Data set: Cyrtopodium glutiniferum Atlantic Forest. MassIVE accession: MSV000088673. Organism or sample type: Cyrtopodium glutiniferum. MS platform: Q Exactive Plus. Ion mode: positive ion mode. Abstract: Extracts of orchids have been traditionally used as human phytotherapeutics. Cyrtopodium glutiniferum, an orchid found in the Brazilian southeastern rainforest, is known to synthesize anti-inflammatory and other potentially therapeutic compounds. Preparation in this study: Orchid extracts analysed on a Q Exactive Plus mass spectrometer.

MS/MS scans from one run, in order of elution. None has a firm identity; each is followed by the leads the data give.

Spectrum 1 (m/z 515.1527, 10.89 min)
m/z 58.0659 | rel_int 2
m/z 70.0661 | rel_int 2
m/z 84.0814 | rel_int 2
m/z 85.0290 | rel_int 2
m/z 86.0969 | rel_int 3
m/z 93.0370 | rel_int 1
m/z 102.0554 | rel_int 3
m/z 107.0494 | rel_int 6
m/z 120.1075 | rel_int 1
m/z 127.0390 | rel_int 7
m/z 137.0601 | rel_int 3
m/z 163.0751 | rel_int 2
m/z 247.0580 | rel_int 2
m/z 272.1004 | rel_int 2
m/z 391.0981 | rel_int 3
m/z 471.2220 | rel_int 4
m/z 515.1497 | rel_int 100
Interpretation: Low-mass fragments fit 127.0390 C6H7O3+, 107.0494 C7H7O+, 102.0554 C4H8NO2+, 86.0969 C5H12N+, 85.0290 C4H5O2+, 84.0814 C5H10N+, 58.0659 C3H8N+. Commonly read as 86.0969 (leucine or isoleucine immonium), 84.0814 (lysine or pipecolate immonium), though other structures fit.

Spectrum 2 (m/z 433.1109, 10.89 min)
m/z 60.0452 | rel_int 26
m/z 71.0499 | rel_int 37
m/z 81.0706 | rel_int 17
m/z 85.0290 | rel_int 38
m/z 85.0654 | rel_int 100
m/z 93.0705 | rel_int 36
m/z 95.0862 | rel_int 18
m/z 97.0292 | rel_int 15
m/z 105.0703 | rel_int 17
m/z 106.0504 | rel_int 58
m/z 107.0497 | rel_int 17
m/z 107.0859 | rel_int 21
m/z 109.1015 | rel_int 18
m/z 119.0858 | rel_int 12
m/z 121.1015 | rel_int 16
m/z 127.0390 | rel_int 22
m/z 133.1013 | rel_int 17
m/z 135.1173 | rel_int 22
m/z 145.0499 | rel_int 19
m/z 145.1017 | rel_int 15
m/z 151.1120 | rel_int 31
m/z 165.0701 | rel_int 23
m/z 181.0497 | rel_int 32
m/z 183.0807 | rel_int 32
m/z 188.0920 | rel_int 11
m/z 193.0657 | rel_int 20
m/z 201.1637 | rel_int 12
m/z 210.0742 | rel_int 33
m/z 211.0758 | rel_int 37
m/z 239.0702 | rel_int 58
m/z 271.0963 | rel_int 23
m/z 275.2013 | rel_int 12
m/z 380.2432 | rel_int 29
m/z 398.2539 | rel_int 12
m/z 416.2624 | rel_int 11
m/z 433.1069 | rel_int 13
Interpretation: Best ion formula, uncertain: C19H22NaO10+. Another ion of the same compound would help confirm this. Confidence 0.77.
Fragment ions: 71.0499: C4H7O+ | 81.0706: C6H9+ | 85.0290: C4H5O2+ | 85.0654: C5H9O+ | 93.0705: C7H9+ | 95.0862: C7H11+ | 97.0292: C5H5O2+ | 105.0703: C8H9+ | 107.0497: C7H7O+ | 107.0859: C8H11+ | 109.1015: C8H13+ | 119.0858: C9H11+ | 121.1015: C9H13+ | 127.0390: C6H7O3+ | 133.1013: C10H13+ | 135.1173: C10H15+ | 145.0499: C6H9O4+ | 145.1017: C11H13+ | 151.1120: C10H15O+ | 165.0701: C13H9+ | 181.0497: C9H9O4+ | 183.0807: C13H11O+ | 193.0657: C14H9O+ | 211.0758: C14H11O2+

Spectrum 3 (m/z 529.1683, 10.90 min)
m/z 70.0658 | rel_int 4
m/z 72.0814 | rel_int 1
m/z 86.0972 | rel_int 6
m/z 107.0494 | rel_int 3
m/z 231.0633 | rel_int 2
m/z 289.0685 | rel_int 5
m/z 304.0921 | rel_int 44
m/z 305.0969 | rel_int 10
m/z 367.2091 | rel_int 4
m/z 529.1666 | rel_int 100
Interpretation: Low-mass fragments fit 107.0494 C7H7O+, 86.0972 C5H12N+, 70.0658 C4H8N+.

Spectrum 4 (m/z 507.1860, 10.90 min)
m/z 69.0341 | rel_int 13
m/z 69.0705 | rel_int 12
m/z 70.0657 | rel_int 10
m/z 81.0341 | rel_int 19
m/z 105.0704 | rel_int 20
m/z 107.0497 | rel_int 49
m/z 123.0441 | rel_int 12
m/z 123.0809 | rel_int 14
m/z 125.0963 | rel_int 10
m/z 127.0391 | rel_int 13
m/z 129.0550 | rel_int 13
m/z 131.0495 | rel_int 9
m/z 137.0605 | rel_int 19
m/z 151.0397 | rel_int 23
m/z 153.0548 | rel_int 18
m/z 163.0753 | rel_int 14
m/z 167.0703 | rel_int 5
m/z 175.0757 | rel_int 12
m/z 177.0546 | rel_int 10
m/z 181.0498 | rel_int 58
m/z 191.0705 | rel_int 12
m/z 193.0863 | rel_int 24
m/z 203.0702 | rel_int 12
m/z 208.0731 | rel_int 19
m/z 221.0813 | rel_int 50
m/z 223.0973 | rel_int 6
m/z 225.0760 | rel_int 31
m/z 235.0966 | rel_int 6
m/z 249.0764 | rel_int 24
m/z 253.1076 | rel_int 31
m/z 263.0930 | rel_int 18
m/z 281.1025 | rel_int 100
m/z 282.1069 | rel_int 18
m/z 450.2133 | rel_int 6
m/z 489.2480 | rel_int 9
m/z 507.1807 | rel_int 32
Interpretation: Ranked ion formulas (unconfirmed): C25H31O11+, score 0.82. Assuming C25H31O11+: peaks explained: 281.1025 C14H17O6+, 263.0930 C14H15O5+, 253.1076 C13H17O5+, 249.0764 C13H13O5+, 235.0966 C13H15O4+, 225.0760 C11H13O5+, 223.0973 C12H15O4+, 221.0813 C12H13O4+, 203.0702 C12H11O3+, 193.0863 C11H13O3+, 191.0705 C11H11O3+, 181.0498 C9H9O4+, 177.0546 C10H9O3+, 175.0757 C11H11O2+, 167.0703 C9H11O3+, 163.0753 C10H11O2+, 153.0548 C8H9O3+, 151.0397 C8H7O3+, 137.0605 C8H9O2+, 131.0495 C9H7O+, 129.0550 C6H9O3+, 127.0391 C6H7O3+, 125.0963 C8H13O+, 123.0809 C8H11O+, 123.0441 C7H7O2+, 107.0497 C7H7O+, 105.0704 C8H9+, 81.0341 C5H5O+, 69.0705 C5H9+, 69.0341 C4H5O+.

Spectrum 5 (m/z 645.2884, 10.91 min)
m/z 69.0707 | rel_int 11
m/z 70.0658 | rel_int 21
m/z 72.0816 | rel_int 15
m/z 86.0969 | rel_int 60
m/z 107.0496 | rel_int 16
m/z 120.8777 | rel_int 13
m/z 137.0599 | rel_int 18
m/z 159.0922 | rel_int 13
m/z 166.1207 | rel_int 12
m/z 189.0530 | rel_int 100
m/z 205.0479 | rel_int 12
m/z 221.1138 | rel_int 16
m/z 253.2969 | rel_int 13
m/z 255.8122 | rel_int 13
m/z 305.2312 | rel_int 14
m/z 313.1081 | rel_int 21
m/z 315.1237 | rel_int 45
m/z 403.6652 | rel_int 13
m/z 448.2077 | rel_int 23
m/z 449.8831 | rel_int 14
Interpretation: Low-mass fragments fit 159.0922 C10H11N2+, 107.0496 C7H7O+, 86.0969 C5H12N+, 72.0816 C4H10N+, 70.0658 C4H8N+. Commonly read as 86.0969 (leucine or isoleucine immonium), 70.0658 (proline immonium), though other structures fit.

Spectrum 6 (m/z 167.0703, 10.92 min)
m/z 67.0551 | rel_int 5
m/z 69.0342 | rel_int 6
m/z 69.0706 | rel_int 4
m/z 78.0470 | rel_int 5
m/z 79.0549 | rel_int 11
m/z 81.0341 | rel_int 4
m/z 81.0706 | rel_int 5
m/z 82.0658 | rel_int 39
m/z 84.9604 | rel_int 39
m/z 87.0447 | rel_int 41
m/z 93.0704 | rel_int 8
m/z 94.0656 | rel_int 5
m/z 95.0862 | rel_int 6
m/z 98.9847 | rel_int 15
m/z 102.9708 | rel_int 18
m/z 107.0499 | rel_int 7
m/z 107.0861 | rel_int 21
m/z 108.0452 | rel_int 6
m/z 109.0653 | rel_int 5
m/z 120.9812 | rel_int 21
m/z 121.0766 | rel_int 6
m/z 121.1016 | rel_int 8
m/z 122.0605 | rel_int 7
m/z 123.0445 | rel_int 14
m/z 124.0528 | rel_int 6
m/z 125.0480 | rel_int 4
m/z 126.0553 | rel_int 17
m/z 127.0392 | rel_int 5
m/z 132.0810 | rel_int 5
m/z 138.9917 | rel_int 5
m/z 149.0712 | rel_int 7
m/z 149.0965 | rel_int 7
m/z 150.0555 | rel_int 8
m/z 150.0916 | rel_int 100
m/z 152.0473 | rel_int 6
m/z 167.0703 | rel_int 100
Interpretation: Composition C9H11O3+; not identified further. Some main peaks are unassigned, so the spectrum may be mixed.

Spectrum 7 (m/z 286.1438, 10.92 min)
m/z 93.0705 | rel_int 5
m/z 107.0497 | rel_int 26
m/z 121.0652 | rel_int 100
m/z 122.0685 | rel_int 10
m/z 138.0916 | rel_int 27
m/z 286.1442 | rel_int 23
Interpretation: [M+H]+ of C17H19NO3, probably 3-(4-hydroxyphenyl)-N-[2-(4-hydroxyphenyl)ethyl]propanamide, O=C(CCc1ccc(O)cc1)NCCc1ccc(O)cc1. Class: Phenols. Confidence 0.72.
Fragment ions: 93.0705: C7H9+ | 107.0497: C7H7O+ hydroxybenzyl | 121.0652: C8H9O+ (*CCc1ccc(O)cc1) | 138.0916: C8H12NO+ (*NCCc1ccc(O)cc1) | 286.1442: precursor
Chance of each structure for C17H19NO3 [M+H]+: 3-(4-hydroxyphenyl)-N-[2-(4-hydroxyphenyl)ethyl]propanamide, O=C(CCc1ccc(O)cc1)NCCc1ccc(O)cc1, p=0.72 | none of these, p=0.28

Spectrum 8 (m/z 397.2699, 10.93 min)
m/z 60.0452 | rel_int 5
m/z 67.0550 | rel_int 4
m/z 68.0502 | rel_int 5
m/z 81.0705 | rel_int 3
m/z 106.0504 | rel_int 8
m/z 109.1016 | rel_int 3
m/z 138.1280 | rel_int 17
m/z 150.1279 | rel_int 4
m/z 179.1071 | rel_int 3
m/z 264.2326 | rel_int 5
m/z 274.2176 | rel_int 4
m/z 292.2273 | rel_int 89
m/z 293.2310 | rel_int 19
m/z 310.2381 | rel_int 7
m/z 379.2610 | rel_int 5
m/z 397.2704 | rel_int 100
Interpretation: Ion C21H37N2O5+, likely [M+H]+ of C21H36N2O5; structure open.
